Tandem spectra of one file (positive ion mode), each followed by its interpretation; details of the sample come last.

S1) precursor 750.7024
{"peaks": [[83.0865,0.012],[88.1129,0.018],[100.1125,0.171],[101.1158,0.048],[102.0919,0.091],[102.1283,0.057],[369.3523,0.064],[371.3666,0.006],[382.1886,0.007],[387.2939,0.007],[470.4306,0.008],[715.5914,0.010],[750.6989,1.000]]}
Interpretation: Small ions: 102.1283 C6H16N+, 102.0919 C5H12NO+, 100.1125 C6H14N+, 88.1129 C5H14N+, 83.0865 C6H11+. Candidate ion formulas, none certain: C47H92NO5+ (score 0.23, explains 81%). Retention time: 10.6 min.

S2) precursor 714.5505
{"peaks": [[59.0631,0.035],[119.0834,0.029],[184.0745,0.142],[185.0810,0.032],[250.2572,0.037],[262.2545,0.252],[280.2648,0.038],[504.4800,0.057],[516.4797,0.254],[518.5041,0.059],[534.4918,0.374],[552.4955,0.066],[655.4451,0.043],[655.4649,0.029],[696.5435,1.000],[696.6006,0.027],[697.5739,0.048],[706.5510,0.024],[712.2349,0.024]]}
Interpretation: A weak lead: HexCer 34:2;O3, C40H75NO9, [M+H]+. Estimated probability 0.58. Retention time: 5.3 min.
Peak formulas, by exact mass: 184.0745: C12H10NO+ | 262.2545: C18H32N+ | 504.4800: C33H62NO2+ | 516.4797: C34H62NO2+ loss of C6H14O7 | 534.4918: C34H64NO3+ loss of C6H12O6 | 552.4955: C34H66NO4+ loss of C6H10O5 | 696.5435: C40H74NO8+ loss of H2O

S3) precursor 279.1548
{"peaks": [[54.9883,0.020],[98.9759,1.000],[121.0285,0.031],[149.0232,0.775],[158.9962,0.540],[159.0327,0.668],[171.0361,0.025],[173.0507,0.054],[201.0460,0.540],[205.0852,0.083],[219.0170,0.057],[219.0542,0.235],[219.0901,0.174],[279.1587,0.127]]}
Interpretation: Likely calcium adduct ion: CaC10H27N2O4+. Estimated probability 0.73. Retention time: 7.8 min.

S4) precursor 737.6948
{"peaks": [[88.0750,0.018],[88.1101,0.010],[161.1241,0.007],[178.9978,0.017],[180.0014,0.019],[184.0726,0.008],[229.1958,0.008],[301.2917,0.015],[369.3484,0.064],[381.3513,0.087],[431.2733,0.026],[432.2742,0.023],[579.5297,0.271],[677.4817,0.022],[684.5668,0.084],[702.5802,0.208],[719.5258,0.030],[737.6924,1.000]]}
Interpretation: Tentative composition C49H89N2O2+. This ion alone may not settle the call. Retention time: 10.9 min.

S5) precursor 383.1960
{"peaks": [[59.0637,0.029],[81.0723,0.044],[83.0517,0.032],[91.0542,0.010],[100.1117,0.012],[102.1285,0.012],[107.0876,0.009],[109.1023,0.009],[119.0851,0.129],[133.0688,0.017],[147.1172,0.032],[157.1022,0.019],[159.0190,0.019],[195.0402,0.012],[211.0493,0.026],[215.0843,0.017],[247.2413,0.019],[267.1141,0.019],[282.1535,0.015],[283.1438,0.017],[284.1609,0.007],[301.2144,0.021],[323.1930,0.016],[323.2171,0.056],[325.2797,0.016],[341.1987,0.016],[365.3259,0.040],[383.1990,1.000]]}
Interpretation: Small ions: 157.1022 C12H13+, 147.1172 C11H15+, 119.0851 C9H11+, 109.1023 C8H13+, 102.1285 C6H16N+, 100.1117 C6H14N+, 91.0542 C7H7+. Retention time: 2.3 min.

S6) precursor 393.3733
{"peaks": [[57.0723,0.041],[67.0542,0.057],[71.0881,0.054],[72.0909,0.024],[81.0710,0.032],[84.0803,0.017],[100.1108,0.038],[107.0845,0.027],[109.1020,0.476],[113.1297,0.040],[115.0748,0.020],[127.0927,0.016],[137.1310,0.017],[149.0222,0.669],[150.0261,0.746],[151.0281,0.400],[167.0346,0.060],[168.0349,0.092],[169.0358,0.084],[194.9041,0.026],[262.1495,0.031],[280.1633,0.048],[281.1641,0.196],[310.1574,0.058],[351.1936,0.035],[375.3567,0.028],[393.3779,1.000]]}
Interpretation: Small ions: 109.1020 C8H13+, 67.0542 C5H7+. Retention time: 4.5 min.

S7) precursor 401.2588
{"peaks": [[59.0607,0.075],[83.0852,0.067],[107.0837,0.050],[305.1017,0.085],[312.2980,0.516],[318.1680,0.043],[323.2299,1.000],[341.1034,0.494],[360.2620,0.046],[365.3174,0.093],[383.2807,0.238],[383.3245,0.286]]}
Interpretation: Small ions: 83.0852 C6H11+, 59.0607 C2H7N2+. Retention time: 3.1 min.

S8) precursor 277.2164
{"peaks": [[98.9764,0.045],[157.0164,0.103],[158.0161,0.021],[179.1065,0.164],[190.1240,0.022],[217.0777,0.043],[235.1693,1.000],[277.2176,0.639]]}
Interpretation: Neutral losses: C3H6 to 235.1693. Candidate ion formulas, none certain: C18H29O2+ (score 0.30, explains 47%). Retention time: 5.2 min.

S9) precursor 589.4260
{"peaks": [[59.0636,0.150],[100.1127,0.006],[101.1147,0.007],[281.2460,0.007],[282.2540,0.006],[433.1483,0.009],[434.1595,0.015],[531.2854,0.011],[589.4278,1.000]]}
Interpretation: Ion formula C30H62NaO9+; adduct and structure open. This ion alone may not settle the call. Retention time: 2.3 min.

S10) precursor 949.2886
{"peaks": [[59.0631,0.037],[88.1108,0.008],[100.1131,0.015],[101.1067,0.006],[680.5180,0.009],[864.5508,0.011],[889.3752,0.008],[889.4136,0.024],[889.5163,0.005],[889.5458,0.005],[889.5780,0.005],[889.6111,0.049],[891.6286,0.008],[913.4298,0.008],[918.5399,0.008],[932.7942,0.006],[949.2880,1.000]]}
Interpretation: Small ions: 101.1067 C5H13N2+, 100.1131 C6H14N+. Retention time: 9.3 min.

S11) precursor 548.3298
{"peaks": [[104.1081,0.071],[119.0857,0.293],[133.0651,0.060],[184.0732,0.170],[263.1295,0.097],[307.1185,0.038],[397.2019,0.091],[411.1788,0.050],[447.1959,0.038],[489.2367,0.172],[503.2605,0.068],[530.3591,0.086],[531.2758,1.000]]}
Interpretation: Small ions: 119.0857 C9H11+, 104.1081 C5H14NO+. Retention time: 2.0 min.

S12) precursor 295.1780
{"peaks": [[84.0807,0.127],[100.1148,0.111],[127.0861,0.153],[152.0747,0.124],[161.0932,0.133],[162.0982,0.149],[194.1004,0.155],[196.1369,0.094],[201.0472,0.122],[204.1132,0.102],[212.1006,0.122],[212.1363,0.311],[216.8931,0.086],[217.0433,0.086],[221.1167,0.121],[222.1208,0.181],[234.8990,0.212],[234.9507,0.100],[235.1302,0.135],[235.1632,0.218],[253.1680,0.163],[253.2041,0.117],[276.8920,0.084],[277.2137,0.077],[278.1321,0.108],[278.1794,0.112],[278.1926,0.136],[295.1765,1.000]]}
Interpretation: Neutral losses: C2H2O to 253.1680, C3H9NO2 to 204.1132. Small ions: 84.0807 C5H10N+. Commonly read as 84.0807 (lysine or pipecolate immonium), though other structures fit. Retention time: 11.7 min.

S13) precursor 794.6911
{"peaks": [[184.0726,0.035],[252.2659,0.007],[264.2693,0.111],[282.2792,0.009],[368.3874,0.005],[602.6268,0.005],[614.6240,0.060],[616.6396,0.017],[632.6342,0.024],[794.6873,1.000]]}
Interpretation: Neutral losses: C6H10O5 to 632.6342, C6H12O6 to 614.6240. Retention time: 8.3 min.

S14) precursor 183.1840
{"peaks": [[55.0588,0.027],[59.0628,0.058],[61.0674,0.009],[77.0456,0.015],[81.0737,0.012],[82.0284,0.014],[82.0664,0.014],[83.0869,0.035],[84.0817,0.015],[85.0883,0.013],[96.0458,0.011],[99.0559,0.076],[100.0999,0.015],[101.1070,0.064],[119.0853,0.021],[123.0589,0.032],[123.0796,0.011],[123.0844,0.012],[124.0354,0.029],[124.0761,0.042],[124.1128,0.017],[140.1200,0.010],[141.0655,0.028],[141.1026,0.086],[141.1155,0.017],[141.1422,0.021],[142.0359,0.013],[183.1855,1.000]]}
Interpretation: Small ions: 101.1070 C5H13N2+. Retention time: 9.1 min.

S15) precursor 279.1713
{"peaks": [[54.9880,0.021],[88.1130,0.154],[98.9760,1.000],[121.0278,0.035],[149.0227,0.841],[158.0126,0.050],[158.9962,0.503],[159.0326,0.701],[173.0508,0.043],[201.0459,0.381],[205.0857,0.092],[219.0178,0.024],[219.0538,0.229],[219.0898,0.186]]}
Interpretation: Tentative composition C15H23N2O3+. This spectrum alone may not be enough to confirm it. Much of the strong signal is not assigned to this ion. Retention time: 15.1 min.

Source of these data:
Method: reversed-phase LC-MS, positive mode, QTOF
Run type: pooled QC
Title: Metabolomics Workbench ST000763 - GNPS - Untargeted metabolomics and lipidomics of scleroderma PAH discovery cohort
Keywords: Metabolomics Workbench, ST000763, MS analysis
